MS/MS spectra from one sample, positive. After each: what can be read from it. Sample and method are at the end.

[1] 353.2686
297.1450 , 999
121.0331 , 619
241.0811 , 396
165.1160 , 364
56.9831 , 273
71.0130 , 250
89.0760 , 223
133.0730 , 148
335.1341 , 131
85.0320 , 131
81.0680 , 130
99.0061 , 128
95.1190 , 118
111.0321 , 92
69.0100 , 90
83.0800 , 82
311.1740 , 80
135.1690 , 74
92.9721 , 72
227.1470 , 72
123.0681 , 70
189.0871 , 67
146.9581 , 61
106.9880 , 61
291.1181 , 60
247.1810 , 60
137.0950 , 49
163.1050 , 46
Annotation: Composition C21H37O4+; not identified further. A better scan would help confirm this. Some main peaks are unassigned, so the spectrum may be mixed. Elutes at 939 s.

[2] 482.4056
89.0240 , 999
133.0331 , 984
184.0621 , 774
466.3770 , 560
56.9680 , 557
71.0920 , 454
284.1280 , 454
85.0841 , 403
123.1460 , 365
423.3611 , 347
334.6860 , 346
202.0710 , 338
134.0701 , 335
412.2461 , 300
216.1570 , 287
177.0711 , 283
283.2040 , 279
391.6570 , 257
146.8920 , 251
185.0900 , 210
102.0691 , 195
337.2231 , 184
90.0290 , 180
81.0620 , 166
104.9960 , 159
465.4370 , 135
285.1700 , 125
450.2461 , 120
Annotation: Composition C25H56NO7+; not identified further. A better scan would help confirm this. Some main peaks are unassigned, so the spectrum may be mixed. Elutes at 939 s.

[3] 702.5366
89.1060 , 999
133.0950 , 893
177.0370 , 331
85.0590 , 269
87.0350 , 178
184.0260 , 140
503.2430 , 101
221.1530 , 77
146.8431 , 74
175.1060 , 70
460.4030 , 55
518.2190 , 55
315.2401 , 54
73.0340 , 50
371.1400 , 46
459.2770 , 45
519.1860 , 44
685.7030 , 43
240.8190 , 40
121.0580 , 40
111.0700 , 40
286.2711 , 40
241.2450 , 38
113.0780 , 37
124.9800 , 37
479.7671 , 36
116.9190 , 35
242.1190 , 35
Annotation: Ion formula probably C35H76NO12+. A better scan would help confirm this. Some main peaks are unassigned, so the spectrum may be mixed. Elutes at 939 s.

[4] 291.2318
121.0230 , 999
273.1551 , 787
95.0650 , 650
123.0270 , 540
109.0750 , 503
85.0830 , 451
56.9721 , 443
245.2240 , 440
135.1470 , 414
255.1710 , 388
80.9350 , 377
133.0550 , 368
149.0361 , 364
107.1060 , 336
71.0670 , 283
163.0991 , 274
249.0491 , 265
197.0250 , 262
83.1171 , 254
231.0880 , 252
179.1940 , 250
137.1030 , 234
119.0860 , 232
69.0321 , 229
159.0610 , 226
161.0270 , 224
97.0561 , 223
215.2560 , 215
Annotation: Ion formula probably C19H31O2+. A better scan would help confirm this. Some main peaks are unassigned, so the spectrum may be mixed. Elutes at 939 s.

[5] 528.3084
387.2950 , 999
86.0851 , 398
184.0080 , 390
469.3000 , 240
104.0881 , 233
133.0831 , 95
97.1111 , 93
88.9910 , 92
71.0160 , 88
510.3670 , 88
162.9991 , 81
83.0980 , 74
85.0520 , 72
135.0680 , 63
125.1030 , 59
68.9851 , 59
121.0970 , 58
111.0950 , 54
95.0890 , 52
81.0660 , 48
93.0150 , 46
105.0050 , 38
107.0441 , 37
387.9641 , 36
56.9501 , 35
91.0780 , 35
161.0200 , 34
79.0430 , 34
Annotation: Ion formula probably C27H47NO7P+. Elutes at 939 s.

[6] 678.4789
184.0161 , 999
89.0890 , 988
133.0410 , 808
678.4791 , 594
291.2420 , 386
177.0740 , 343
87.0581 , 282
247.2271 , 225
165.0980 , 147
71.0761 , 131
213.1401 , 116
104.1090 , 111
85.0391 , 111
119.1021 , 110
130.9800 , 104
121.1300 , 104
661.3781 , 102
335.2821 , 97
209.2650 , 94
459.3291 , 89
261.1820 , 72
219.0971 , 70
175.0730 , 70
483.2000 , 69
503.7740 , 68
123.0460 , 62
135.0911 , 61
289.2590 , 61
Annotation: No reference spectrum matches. No formula scored well. Elutes at 939 s.

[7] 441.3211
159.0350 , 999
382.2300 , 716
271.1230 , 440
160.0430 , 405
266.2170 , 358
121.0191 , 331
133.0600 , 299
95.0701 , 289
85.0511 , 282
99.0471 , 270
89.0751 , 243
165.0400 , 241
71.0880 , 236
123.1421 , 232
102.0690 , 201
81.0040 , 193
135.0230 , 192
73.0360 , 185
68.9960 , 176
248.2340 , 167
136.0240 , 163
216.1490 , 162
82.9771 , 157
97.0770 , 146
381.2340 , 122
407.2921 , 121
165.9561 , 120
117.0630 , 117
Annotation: Composition C25H45O6+; not identified further. A better scan would help confirm this. Some main peaks are unassigned, so the spectrum may be mixed. Elutes at 940 s.

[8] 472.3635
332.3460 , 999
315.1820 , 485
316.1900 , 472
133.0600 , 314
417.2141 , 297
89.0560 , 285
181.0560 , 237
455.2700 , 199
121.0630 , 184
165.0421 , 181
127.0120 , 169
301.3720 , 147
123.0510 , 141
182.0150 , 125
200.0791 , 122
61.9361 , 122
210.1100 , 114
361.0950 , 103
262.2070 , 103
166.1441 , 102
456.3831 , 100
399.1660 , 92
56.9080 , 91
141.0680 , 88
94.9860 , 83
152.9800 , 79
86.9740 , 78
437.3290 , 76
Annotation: Composition C26H50NO6+; not identified further. A better scan would help confirm this. Elutes at 940 s.

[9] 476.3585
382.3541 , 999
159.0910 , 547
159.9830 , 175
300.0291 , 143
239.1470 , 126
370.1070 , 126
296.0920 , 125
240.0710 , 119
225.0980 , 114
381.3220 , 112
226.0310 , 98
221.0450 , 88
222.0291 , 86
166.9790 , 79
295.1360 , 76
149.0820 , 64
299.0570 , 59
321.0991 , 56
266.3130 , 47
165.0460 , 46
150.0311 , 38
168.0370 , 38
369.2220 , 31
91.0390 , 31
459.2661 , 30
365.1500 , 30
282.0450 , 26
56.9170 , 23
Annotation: Likely siloxane background ion. A better scan would help confirm this. Elutes at 940 s.

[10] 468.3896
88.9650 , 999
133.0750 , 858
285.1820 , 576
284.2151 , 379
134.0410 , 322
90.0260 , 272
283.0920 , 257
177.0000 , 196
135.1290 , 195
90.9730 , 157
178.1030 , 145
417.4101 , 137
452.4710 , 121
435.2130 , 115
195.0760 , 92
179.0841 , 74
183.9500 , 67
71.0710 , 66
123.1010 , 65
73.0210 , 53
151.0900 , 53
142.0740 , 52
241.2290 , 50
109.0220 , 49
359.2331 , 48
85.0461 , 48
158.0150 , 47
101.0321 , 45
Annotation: Ion formula probably C24H54NO7+. A better scan would help confirm this. Some main peaks are unassigned, so the spectrum may be mixed. Elutes at 940 s.

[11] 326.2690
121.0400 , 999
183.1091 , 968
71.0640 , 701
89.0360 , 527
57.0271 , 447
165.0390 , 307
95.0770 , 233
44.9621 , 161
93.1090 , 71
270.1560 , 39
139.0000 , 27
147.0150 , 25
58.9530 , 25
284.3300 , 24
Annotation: Composition C19H36NO3+; not identified further. A better scan would help confirm this. Some main peaks are unassigned, so the spectrum may be mixed. Elutes at 940 s.

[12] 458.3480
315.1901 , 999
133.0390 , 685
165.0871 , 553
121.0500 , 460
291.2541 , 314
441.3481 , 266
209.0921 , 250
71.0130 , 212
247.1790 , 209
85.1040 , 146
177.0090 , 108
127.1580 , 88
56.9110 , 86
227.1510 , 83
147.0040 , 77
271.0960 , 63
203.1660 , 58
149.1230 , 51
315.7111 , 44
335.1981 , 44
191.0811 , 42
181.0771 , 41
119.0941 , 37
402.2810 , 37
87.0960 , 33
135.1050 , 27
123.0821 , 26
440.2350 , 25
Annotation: Composition C25H48NO6+; not identified further. A better scan would help confirm this. Some main peaks are unassigned, so the spectrum may be mixed. Elutes at 940 s.

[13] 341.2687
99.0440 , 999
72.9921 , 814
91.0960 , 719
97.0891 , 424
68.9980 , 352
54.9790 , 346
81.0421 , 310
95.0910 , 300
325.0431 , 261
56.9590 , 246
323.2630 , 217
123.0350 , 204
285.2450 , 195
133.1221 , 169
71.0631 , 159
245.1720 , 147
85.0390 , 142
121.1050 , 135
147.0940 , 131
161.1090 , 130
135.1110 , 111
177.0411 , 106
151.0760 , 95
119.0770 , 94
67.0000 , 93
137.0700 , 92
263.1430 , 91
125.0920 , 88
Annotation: Ion formula probably C20H37O4+. Some main peaks are unassigned, so the spectrum may be mixed. Elutes at 940 s.

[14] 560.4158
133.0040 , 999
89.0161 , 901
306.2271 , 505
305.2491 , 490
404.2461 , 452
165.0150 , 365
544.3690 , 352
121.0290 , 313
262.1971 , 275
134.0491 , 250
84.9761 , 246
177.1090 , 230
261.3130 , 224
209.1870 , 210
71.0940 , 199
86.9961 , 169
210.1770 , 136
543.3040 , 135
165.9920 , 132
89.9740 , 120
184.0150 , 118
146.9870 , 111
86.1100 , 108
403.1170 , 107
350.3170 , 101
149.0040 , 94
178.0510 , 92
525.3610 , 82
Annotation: Composition C30H58NO8+; not identified further. A better scan would help confirm this. Some main peaks are unassigned, so the spectrum may be mixed. Elutes at 940 s.

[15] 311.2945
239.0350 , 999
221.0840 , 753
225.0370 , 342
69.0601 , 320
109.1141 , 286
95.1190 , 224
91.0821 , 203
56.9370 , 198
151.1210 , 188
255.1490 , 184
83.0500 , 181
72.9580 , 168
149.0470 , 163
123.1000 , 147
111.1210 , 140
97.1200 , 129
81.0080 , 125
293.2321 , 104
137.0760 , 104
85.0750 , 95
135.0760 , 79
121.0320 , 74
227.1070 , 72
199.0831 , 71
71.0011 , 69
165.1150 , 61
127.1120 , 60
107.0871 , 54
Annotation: Ion formula probably C20H39O2+. Some main peaks are unassigned, so the spectrum may be mixed. Elutes at 940 s.

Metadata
Organism: Homo sapiens
Mass spectrometer: Orbitrap Eclipse
Preparation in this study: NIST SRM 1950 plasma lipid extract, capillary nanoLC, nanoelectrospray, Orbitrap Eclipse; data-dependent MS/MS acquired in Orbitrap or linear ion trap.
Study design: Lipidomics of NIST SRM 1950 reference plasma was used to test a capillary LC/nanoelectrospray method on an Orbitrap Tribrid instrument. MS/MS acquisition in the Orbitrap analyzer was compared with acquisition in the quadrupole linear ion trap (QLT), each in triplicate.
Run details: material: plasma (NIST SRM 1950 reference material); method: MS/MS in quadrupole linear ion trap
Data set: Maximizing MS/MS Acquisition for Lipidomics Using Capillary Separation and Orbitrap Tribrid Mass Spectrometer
Keywords: lipidomics, nanoLC, tribrid instrument
